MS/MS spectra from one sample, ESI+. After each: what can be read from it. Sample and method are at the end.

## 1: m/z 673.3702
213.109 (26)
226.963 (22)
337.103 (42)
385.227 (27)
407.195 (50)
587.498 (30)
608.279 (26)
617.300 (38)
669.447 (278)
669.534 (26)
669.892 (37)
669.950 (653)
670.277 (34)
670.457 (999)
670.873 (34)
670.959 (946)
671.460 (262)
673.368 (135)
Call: Best ion formula, uncertain: C39H54NaO8+. This ion alone may not settle the call. Some main peaks are unassigned, so the spectrum may be mixed. tR 7.9 min.

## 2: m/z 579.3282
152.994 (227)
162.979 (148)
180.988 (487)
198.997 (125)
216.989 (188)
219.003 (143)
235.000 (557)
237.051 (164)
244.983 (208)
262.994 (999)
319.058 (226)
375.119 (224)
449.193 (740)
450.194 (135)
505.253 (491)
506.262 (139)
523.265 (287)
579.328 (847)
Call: Best ion formula, uncertain: C28H52O10P+. tR 7.3 min.
Fragment ions: 152.994 = C3H6O5P+ | 162.979 = C4H4O5P+ | 216.989 = C7H6O6P+ | 235.000 = C7H8O7P+ | 237.051 = C8H14O6P+ | 244.983 = C8H6O7P+ | 262.994 = C8H8O8P+ | 449.193 = C20H34O9P+ | 505.253 = C24H42O9P+ (loss of C4H10O) | 506.262 = C24H43O9P+• | 523.265 = C24H44O10P+ (loss of C4H8) | 579.328 = C28H52O10P+ (precursor)

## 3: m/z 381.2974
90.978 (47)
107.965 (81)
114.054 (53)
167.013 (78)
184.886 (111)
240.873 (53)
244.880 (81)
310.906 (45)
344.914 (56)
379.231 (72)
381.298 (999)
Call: Best ion formula, uncertain: C21H42NaO4+. This ion alone may not settle the call. tR 7.7 min.

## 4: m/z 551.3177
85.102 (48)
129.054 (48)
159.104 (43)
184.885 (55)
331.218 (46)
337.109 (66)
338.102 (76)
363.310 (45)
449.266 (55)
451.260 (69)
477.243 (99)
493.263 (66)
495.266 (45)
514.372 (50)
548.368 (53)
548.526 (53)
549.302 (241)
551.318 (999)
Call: Best ion formula, uncertain: C28H48NaO9+. This ion alone may not settle the call. tR 7.5 min.

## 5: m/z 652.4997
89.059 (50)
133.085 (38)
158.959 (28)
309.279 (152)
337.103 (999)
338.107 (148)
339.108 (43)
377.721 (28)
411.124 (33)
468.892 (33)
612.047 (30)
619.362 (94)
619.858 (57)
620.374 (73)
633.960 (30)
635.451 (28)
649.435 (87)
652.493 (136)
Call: Best ion formula, uncertain: C34H70NO10+. tR 7.6 min.

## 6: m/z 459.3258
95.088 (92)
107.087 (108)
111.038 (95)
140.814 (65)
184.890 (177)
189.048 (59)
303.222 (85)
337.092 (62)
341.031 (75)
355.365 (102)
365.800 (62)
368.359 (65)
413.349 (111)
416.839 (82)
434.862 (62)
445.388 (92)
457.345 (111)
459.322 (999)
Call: Best ion formula, uncertain: C30H44NaO2+. This ion alone may not settle the call. tR 8.0 min.

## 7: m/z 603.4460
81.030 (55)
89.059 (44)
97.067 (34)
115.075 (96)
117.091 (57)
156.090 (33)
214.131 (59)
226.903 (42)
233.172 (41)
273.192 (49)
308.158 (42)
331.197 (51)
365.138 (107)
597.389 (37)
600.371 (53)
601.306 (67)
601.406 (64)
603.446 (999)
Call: Small ions: 117.091 C6H13O2+, 89.059 C4H9O2+. No formula scored well. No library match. tR 7.5 min.

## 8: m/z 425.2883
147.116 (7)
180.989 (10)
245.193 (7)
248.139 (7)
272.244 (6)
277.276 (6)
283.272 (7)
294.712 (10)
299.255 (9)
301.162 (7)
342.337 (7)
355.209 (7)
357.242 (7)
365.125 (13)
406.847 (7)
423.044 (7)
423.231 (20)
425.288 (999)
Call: Best ion formula, uncertain: C22H42NaO6+. A better scan would help confirm this. tR 7.3 min.

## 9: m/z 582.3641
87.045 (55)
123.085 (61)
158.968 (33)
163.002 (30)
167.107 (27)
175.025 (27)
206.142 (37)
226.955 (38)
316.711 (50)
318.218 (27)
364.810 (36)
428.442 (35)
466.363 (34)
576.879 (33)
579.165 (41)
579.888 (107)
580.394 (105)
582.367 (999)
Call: Small ions: 167.107 C10H15O2+, 87.045 C4H7O2+. No formula scored well. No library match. tR 7.8 min.

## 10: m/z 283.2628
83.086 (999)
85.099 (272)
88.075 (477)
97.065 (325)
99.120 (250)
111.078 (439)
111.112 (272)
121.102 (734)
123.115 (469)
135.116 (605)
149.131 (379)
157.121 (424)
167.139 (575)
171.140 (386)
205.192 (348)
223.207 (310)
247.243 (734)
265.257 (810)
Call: Composition C18H35O2+; not identified further. Some main peaks are unassigned, so the spectrum may be mixed. tR 7.6 min.

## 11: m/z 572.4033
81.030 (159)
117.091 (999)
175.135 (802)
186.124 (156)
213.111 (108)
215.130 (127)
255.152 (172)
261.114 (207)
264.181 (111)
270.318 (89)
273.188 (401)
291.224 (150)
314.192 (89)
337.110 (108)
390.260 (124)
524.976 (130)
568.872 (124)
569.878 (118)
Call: Small ions: 117.091 C6H13O2+. No formula scored well. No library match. tR 7.2 min.

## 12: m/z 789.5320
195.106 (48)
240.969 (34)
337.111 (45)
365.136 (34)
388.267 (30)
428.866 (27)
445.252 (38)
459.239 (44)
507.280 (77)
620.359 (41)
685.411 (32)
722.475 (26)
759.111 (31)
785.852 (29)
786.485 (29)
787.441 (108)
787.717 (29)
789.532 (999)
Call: Composition C40H78NaO13+; not identified further. This ion alone may not settle the call. tR 7.5 min.

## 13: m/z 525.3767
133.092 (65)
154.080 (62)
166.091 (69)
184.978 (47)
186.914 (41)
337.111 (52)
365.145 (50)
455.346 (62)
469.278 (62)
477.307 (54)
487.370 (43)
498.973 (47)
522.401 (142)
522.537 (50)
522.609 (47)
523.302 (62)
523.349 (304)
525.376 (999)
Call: Composition C28H54NaO7+; not identified further. A better scan would help confirm this. tR 7.7 min.

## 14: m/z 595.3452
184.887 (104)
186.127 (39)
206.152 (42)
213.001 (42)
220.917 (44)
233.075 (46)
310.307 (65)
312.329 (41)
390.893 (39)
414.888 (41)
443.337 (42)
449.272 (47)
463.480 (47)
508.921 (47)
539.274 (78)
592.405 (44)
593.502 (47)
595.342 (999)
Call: Best ion formula, uncertain: C30H52NaO10+. This ion alone may not settle the call. tR 7.9 min.

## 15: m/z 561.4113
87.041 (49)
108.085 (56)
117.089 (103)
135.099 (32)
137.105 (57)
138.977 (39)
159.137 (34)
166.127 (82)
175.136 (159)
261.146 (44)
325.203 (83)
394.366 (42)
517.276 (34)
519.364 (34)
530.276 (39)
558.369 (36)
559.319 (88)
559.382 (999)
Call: Best ion formula, uncertain: C34H57O6+. A better scan would help confirm this. Some main peaks are unassigned, so the spectrum may be mixed. tR 7.2 min.

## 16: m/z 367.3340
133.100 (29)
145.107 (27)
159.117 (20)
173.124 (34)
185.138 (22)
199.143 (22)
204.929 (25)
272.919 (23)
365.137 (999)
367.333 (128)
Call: Composition C27H43+; not identified further. A better scan would help confirm this. Some main peaks are unassigned, so the spectrum may be mixed. tR 7.9 min.

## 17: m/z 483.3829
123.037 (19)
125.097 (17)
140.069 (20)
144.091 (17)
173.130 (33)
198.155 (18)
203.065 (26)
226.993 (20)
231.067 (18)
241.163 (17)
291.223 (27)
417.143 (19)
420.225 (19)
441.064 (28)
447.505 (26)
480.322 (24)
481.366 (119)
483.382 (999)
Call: Best ion formula, uncertain: C30H52NaO3+. A better scan would help confirm this. tR 7.7 min.

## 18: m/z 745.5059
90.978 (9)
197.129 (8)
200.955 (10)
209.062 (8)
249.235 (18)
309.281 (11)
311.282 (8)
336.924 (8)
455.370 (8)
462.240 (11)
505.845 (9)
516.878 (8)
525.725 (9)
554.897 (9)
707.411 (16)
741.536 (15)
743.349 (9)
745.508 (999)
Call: Best ion formula, uncertain: C38H74NaO12+. A better scan would help confirm this. tR 7.6 min.

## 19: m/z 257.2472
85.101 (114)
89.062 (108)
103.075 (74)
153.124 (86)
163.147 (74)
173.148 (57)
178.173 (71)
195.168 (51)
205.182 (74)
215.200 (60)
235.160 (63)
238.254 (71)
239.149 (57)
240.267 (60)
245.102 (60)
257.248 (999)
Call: Ion C16H33O2+, likely [M+H]+ of C16H32O2; structure open. tR 7.5 min.

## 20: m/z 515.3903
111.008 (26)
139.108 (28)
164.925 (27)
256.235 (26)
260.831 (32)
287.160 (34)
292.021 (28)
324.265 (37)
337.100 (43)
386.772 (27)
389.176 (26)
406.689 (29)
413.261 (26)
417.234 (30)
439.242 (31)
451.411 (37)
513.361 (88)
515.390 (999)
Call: Small ions: 111.008 C5H3O3+. No formula scored well. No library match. tR 7.6 min.

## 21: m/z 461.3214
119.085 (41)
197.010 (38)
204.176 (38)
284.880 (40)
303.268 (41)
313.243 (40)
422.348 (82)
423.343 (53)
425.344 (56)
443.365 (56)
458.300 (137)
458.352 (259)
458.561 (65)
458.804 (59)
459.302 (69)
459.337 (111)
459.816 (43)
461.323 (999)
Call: Mass differences fit HCl to 425.344. Small ions: 119.085 C9H11+. No formula scored well. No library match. tR 7.2 min.

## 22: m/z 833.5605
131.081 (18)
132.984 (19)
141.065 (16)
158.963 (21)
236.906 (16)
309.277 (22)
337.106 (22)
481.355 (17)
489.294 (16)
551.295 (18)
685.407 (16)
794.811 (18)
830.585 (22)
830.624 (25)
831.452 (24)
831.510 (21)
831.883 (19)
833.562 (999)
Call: Best ion formula, uncertain: C42H82NaO14+. This ion alone may not settle the call. tR 7.5 min.

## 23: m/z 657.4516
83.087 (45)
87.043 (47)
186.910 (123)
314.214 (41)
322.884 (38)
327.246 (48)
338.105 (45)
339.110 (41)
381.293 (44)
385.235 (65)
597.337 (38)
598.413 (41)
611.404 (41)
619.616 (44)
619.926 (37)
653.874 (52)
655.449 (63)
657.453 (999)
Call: Best ion formula, uncertain: C34H66NaO10+. This ion alone may not settle the call. tR 7.6 min.

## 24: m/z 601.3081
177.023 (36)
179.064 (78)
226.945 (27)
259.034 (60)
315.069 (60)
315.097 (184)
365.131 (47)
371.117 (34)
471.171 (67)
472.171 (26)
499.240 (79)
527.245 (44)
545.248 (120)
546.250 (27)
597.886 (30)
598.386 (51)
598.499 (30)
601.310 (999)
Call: Composition C28H51NaO10P+; not identified further. A better scan would help confirm this. tR 7.3 min.

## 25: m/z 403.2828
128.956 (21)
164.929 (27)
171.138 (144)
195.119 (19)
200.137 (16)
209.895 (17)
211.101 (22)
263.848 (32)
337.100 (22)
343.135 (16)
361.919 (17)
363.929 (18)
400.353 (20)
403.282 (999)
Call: Best ion formula, uncertain: C25H39O4+. A better scan would help confirm this. tR 7.3 min.

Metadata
Organism: Homo sapiens
Instrument: maXis
Study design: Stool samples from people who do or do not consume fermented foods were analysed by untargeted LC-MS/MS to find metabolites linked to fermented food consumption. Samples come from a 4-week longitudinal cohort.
Material: feces
Study: Danone fermentation study
